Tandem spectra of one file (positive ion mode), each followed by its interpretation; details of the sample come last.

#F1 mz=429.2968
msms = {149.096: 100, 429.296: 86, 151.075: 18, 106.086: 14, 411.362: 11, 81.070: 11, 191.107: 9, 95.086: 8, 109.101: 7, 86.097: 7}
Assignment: Low-mass fragments fit 149.096 C10H13O+, 109.101 C8H13+, 106.086 C4H12NO2+, 95.086 C7H11+, 86.097 C5H12N+, 81.070 C6H9+. Elutes at 391 s.

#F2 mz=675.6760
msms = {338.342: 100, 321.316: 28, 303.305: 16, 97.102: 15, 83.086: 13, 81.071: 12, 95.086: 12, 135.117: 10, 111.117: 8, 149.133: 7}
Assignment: Tentatively the lipid FA 22:1 amide (C22H43NO, [2M+H]+). This ion alone may not settle the call. Confidence 0.87. Elutes at 497 s.
Assigned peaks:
338.342 C22H44NO+
321.316 C22H41O+
303.305 C22H39+
149.133 C11H17+
111.117 C8H15+
97.102 C7H13+
95.086 C7H11+
83.086 C6H11+
81.071 C6H9+

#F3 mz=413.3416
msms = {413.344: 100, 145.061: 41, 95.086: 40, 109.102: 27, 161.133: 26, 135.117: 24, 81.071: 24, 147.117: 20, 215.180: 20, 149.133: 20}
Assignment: Composition C28H45O2+; not identified further. Likely class: Steroids and steroid derivatives. Confidence 1.00. Elutes at 370 s.
Assigned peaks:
413.344 precursor
215.180 C16H23+
161.133 C12H17+
149.133 C11H17+
147.117 C11H15+
109.102 C8H13+
95.086 C7H11+
81.071 C6H9+

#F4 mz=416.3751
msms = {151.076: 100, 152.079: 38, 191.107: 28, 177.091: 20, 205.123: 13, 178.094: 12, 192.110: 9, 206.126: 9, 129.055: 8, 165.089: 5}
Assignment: Low-mass fragments fit 151.076 C9H11O2+, 129.055 C6H9O3+. Elutes at 523 s.

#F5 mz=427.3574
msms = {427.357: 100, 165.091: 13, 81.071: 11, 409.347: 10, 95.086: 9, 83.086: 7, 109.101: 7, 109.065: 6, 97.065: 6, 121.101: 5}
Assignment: Likely formula C29H46O2 ([M+H]+, ion C29H47O2+). Confidence 0.74. Elutes at 490 s.
Assigned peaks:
427.357 precursor
409.347 C29H45O+
165.091 C10H13O2+
109.101 C8H13+
109.065 C7H9O+
97.065 C6H9O+
95.086 C7H11+
83.086 C6H11+
81.071 C6H9+
Possible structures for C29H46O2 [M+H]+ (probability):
Stigmast-4-ene-3,6-dione, CCC(CCC(C)C1CCC2C3CC(=O)C4=CC(=O)CCC4(C)C3CCC12C)C(C)C, p=0.39
CCC(CCC(C)C1CCC2(C)C1CCC1C2CC(=O)C2=CC(=O)CCC21C)C(C)C, p=0.06
Stigmast-5-ene-3,7-dione, CCC(CCC(C)C1CCC2C3C(=O)C=C4CC(=O)CCC4(C)C3CCC12C)C(C)C, p=0.03
not listed, p=0.52

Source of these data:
Organism: Mus musculus
MS platform: Q Exactive
Preparation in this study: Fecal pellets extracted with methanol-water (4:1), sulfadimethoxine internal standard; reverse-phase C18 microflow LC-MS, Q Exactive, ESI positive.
Sample: treatment: iron-supplemented diet (0.6% Fe); time: day 12; extract: methanol-water (4:1); health: healthy; method: C18 reverse phase, ESI positive, Q Exactive, microflow; material: feces; diet phase: returned to normal diet
Data set: 09182020 Mouse diet study microflow
